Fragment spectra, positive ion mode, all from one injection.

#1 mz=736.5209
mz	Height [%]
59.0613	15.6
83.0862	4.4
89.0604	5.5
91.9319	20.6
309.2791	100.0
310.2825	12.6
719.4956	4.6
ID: C38H74NO12+; most likely C38H70O12 as [M+NH4]+. No structure assigned. Confidence 0.73. Elutes at 303 s.
Fragment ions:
m/z 83.0862 C6H11+
m/z 89.0604 C4H9O2+
m/z 309.2791 C20H37O2+
m/z 719.4956 C38H71O12+

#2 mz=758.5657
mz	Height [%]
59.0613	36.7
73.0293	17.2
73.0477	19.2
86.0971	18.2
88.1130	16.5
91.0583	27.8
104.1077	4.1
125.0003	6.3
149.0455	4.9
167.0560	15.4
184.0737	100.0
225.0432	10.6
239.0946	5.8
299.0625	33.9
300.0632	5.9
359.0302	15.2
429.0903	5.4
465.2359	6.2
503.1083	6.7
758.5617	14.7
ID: C42H81NO8P+; most likely C42H80NO8P as [M+H]+. No structure assigned. Elutes at 303 s.

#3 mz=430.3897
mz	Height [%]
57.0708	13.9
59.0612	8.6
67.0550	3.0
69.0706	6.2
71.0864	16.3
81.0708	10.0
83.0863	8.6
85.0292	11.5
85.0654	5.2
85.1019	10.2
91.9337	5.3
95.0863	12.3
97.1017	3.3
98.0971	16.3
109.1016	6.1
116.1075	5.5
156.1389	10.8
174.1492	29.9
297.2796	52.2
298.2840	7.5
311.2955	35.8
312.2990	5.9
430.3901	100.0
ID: Best ion formula, uncertain: C25H52NO4+. Confidence 0.69. Elutes at 303 s.
Fragment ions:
m/z 57.0708 C4H9+
m/z 67.0550 C5H7+
m/z 69.0706 C5H9+
m/z 71.0864 C5H11+
m/z 81.0708 C6H9+
m/z 83.0863 C6H11+
m/z 85.0292 C4H5O2+
m/z 85.0654 C5H9O+
m/z 85.1019 C6H13+
m/z 95.0863 C7H11+
m/z 97.1017 C7H13+
m/z 98.0971 C6H12N+
m/z 109.1016 C8H13+
m/z 116.1075 C6H14NO+
m/z 156.1389 C9H18NO+
m/z 174.1492 C9H20NO2+
m/z 297.2796 C19H37O2+
m/z 311.2955 C20H39O2+
m/z 430.3901 C25H52NO4+ (precursor)

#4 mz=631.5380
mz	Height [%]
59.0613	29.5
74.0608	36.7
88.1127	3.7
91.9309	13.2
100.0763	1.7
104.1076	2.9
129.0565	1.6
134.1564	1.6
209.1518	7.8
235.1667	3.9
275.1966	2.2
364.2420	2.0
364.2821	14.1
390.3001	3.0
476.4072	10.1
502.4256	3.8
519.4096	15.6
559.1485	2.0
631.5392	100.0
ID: By mass alone: 104.1076 C5H14NO+, 88.1127 C5H14N+, 74.0608 C3H8NO+, 59.0613 C2H7N2+. Elutes at 303 s.

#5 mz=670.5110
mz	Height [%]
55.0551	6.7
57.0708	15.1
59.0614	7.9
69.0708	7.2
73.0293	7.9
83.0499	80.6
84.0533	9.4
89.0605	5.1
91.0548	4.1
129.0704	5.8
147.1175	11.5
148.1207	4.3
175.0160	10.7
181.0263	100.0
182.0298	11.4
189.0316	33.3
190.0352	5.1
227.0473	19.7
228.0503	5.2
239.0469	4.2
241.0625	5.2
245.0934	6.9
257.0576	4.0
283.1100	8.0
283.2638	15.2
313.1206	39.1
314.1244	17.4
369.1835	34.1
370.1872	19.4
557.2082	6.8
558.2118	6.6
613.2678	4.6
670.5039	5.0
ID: Ion formula C34H72NO11+; adduct and structure open. This scan alone may not settle the call. Elutes at 304 s.

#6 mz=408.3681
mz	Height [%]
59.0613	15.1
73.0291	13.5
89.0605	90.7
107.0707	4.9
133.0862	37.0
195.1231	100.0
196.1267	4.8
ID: Tentatively 2-[2-[2-(2-tetradecoxyethoxy)ethoxy]ethoxy]ethanol, CCCCCCCCCCCCCCOCCOCCOCCOCCO or a related isomer (C22H46O5, [M+NH4]+). Confidence 0.63. Elutes at 304 s.
Possible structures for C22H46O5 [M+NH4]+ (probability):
0.63 2-[2-[2-(2-tetradecoxyethoxy)ethoxy]ethoxy]ethanol, CCCCCCCCCCCCCCOCCOCCOCCOCCO
0.37 other
Fragment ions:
m/z 73.0291 C3H5O2+
m/z 107.0707 C4H11O3+
m/z 195.1231 C8H19O5+

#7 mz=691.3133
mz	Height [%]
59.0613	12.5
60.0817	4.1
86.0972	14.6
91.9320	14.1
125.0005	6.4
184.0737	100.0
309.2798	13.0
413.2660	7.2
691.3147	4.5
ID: By mass alone: 86.0972 C5H12N+, 59.0613 C2H7N2+. Elutes at 305 s.

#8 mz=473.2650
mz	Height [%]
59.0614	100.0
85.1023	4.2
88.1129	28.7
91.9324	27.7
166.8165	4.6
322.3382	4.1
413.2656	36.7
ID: By mass alone: 88.1129 C5H14N+, 59.0614 C2H7N2+. Formula candidates: C26H37N2O6+ (score 0.15, explains 67%). Elutes at 305 s.

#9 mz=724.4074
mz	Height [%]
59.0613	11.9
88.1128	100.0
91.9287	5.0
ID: By mass alone: 88.1128 C5H14N+, 59.0613 C2H7N2+. Elutes at 306 s.

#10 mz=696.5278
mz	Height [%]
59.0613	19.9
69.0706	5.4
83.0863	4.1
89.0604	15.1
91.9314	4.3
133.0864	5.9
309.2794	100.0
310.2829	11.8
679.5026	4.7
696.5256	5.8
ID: Tentatively CCCCCCCCC=CCCCCCCCC(=O)OCCOCCOCCOCCOCCOCCOCCOCCOCCO or a related isomer (C36H70O11, [M+NH4]+). Confidence 0.64. Elutes at 310 s.
Possible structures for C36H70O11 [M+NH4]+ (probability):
0.64 CCCCCCCCC=CCCCCCCCC(=O)OCCOCCOCCOCCOCCOCCOCCOCCOCCO
0.36 other
Fragment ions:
m/z 69.0706 C5H9+
m/z 83.0863 C6H11+
m/z 89.0604 C4H9O2+
m/z 133.0864 C6H13O3+
m/z 309.2794 C20H37O2+
m/z 679.5026 C36H71O11+
m/z 696.5256 C36H74NO11+ (precursor)

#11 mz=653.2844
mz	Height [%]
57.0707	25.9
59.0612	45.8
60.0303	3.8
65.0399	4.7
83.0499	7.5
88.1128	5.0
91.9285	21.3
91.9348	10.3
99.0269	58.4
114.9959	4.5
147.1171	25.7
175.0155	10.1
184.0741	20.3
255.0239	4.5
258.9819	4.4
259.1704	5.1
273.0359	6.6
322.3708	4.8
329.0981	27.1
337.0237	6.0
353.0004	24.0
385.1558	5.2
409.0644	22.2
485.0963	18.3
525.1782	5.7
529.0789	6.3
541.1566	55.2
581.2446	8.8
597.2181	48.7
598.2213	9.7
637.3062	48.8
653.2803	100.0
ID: By mass alone: 147.1171 C11H15+, 88.1128 C5H14N+, 83.0499 C5H7O+, 65.0399 C5H5+, 59.0612 C2H7N2+, 57.0707 C4H9+. Elutes at 310 s.

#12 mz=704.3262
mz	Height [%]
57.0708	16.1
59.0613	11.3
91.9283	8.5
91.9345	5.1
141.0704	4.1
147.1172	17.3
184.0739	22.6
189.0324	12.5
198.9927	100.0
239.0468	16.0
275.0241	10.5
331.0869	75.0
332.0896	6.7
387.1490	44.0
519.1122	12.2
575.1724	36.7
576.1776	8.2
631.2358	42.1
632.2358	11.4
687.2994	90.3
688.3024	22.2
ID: Mass differences fit NH3 to 687.2994. By mass alone: 147.1172 C11H15+, 59.0613 C2H7N2+, 57.0708 C4H9+. Elutes at 310 s.

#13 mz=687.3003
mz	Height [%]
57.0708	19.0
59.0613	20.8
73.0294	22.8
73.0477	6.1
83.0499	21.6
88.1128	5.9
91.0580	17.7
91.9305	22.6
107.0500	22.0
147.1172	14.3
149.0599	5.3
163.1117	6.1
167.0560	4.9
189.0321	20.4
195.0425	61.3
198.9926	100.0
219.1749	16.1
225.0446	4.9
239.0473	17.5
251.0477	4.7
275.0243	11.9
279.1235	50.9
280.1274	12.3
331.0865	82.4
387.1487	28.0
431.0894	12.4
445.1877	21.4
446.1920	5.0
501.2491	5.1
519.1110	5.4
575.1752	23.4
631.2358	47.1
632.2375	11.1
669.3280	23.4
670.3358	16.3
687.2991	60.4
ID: By mass alone: 147.1172 C11H15+, 107.0500 C7H7O+, 88.1128 C5H14N+, 83.0499 C5H7O+, 73.0294 C3H5O2+, 59.0613 C2H7N2+, 57.0708 C4H9+. Elutes at 310 s.

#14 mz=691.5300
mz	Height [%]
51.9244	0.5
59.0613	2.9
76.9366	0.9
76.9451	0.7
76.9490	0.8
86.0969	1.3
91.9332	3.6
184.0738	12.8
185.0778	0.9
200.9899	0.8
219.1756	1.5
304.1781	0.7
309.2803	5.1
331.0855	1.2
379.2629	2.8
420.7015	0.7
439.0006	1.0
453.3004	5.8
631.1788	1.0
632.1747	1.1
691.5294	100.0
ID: By mass alone: 86.0969 C5H12N+, 59.0613 C2H7N2+. Elutes at 312 s.

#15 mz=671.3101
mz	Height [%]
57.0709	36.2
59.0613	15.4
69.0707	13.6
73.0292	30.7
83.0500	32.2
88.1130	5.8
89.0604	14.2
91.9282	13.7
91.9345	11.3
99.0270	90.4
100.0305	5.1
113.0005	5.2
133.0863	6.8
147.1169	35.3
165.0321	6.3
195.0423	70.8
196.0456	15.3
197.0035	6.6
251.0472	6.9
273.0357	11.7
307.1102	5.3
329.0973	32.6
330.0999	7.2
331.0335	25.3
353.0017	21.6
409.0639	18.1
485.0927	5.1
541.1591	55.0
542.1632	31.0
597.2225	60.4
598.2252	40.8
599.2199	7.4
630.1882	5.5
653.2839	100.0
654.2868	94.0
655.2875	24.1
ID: Mass differences fit NH3 to 654.2868. By mass alone: 147.1169 C11H15+, 89.0604 C4H9O2+, 88.1130 C5H14N+, 83.0500 C5H7O+, 73.0292 C3H5O2+, 69.0707 C5H9+, 59.0613 C2H7N2+, 57.0709 C4H9+. Elutes at 313 s.

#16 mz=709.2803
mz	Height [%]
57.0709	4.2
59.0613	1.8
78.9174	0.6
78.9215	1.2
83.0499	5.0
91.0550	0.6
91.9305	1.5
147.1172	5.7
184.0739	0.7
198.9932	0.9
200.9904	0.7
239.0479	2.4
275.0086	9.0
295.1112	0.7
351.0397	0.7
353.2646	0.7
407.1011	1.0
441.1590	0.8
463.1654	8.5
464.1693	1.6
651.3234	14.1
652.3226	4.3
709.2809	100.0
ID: By mass alone: 147.1172 C11H15+, 83.0499 C5H7O+, 59.0613 C2H7N2+, 57.0709 C4H9+. Elutes at 314 s.

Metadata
Source: Homo sapiens
Instrument: Q-Exactive
Preparation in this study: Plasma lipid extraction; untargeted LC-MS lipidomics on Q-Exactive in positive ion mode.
Material: plasma
Method: positive mode LC-MS, Q-Exactive
Clinical group: early-stage lung cancer
Title: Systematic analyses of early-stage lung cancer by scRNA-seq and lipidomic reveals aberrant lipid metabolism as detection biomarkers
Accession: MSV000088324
